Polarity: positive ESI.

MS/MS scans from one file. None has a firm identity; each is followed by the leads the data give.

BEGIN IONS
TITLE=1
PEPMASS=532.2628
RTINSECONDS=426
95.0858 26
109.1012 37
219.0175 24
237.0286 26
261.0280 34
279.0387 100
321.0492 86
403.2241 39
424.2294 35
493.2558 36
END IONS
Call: Fragments with one fitting formula: 109.1012 C8H13+, 95.0858 C7H11+.

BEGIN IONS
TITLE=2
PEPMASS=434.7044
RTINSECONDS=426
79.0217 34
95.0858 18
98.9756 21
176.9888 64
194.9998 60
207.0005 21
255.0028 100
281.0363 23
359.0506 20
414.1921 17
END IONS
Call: Fragments with one fitting formula: 95.0858 C7H11+.

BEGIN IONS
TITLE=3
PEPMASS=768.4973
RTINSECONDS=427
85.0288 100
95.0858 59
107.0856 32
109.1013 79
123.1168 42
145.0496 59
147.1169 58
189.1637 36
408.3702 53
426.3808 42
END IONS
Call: Fragments with one fitting formula: 147.1169 C11H15+, 145.0496 C6H9O4+, 123.1168 C9H15+, 109.1013 C8H13+, 107.0856 C8H11+, 95.0858 C7H11+, 85.0288 C4H5O2+.

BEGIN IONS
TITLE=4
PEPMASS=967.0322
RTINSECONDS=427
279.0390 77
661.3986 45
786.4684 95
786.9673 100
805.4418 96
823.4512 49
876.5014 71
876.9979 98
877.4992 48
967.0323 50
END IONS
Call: Precursor loses C6H12O6 to 786.9673.

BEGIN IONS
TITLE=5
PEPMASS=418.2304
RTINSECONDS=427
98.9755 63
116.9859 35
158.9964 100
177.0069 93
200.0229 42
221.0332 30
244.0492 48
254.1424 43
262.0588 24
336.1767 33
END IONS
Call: Not annotated.

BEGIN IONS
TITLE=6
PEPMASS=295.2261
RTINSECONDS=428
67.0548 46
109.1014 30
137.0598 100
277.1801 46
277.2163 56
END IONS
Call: The ion is C18H31O3+. Estimated probability 0.98.
Annotated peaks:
277.2163: C18H29O2+ (H2O lost)
137.0598: C8H9O2+ (C10H22O lost)
109.1014: C8H13+ (C10H18O3 lost)
67.0548: C5H7+

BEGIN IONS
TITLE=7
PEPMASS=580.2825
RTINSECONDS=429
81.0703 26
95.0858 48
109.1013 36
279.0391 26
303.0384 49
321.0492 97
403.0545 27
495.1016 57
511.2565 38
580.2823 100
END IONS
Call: Fragments with one fitting formula: 109.1013 C8H13+, 95.0858 C7H11+, 81.0703 C6H9+.

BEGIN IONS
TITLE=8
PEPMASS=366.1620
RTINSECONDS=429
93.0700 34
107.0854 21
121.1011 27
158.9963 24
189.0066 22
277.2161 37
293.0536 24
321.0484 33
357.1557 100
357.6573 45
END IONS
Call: Fragments with one fitting formula: 121.1011 C9H13+, 107.0854 C8H11+, 93.0700 C7H9+.

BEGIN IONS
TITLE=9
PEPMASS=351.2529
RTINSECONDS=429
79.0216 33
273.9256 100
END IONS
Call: Ion formula probably C21H35O4+. A better scan would help confirm this. Much of the strong signal is not assigned to this ion.
